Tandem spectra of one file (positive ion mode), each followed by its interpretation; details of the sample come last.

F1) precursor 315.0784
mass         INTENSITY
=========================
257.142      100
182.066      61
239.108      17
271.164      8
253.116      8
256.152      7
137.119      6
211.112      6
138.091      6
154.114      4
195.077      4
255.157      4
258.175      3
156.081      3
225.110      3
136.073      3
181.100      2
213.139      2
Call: Tentative composition C10H16N2NaO8+. This scan alone may not settle the call. Some main peaks are unassigned, so the spectrum may be mixed. RT 115 s.

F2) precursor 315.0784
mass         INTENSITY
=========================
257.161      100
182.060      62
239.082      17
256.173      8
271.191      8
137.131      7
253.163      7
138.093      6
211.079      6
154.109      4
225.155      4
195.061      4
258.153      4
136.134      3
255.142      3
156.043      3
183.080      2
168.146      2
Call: Tentative composition C10H16N2NaO8+. This scan alone may not settle the call. Some main peaks are unassigned, so the spectrum may be mixed. RT 115 s.

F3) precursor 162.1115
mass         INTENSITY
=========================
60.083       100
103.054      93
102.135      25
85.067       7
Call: Tentative composition C7H16NO3+. This scan alone may not settle the call. Some main peaks are unassigned, so the spectrum may be mixed. RT 116 s.

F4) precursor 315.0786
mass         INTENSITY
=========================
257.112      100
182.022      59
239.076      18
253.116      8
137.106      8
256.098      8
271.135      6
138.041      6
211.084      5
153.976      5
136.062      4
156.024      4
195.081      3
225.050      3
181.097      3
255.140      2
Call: The ion is C10H16N2NaO8+. This scan alone may not settle the call. Some main peaks are unassigned, so the spectrum may be mixed. RT 116 s.

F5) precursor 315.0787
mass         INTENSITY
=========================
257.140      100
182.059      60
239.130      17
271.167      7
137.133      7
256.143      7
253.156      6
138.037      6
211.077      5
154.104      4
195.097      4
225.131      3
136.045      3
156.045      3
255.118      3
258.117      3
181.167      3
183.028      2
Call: The ion is C10H16N2NaO8+. This scan alone may not settle the call. Some main peaks are unassigned, so the spectrum may be mixed. RT 117 s.

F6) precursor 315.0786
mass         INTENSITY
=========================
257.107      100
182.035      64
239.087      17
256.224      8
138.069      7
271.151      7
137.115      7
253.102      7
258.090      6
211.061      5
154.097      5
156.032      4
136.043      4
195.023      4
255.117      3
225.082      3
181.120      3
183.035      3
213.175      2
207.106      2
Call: Tentative composition C10H16N2NaO8+. This scan alone may not settle the call. Some main peaks are unassigned, so the spectrum may be mixed. RT 118 s.

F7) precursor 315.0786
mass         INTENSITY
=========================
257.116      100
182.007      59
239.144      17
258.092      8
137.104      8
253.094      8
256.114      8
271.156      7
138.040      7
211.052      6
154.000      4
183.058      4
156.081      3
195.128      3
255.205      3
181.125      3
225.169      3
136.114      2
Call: The ion is C10H16N2NaO8+. This scan alone may not settle the call. Some main peaks are unassigned, so the spectrum may be mixed. RT 119 s.

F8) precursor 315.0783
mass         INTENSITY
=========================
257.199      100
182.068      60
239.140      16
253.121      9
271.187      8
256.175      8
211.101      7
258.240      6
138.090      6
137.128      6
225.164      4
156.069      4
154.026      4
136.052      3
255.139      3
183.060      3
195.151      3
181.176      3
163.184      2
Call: Tentative composition C10H16N2NaO8+. This scan alone may not settle the call. Some main peaks are unassigned, so the spectrum may be mixed. RT 120 s.

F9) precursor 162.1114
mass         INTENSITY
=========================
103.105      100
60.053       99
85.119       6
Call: Tentative composition C7H16NO3+. This scan alone may not settle the call. Some main peaks are unassigned, so the spectrum may be mixed. RT 121 s.

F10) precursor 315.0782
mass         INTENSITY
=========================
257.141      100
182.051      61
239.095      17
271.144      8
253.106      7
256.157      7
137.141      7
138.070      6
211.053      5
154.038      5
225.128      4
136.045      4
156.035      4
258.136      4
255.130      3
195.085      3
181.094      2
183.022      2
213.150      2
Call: The ion is C10H16N2NaO8+. This scan alone may not settle the call. Some main peaks are unassigned, so the spectrum may be mixed. RT 121 s.

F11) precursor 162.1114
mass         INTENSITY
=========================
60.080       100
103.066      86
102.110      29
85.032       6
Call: Tentative composition C7H16NO3+. This scan alone may not settle the call. Some main peaks are unassigned, so the spectrum may be mixed. RT 122 s.

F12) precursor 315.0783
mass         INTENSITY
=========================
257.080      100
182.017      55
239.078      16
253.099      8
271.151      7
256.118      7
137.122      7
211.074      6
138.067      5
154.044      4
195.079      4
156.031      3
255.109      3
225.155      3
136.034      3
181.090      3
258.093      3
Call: Tentative composition C10H16N2NaO8+. This scan alone may not settle the call. Some main peaks are unassigned, so the spectrum may be mixed. RT 122 s.

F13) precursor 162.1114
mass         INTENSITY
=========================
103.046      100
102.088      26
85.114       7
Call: Tentative composition C7H16NO3+. This scan alone may not settle the call. Some main peaks are unassigned, so the spectrum may be mixed. RT 122 s.

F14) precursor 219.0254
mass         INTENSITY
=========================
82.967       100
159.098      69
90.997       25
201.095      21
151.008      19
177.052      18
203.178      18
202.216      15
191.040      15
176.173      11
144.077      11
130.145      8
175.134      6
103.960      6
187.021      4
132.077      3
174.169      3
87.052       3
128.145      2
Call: Reads as inorganic or metal-containing ion. This scan alone may not settle the call. (p = 0.76). RT 123 s.

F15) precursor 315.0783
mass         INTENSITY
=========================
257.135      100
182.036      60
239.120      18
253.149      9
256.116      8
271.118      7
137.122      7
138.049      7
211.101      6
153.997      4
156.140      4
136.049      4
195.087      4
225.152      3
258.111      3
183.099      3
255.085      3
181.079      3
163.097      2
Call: Tentative composition C10H16N2NaO8+. This scan alone may not settle the call. Some main peaks are unassigned, so the spectrum may be mixed. RT 123 s.

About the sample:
Instrument: LTQ Orbitrap Velos (Thermo Scientific)
Sample: run type: pooled QC
Title: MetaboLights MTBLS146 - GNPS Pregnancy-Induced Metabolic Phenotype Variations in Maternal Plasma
Tags: Homo sapiens
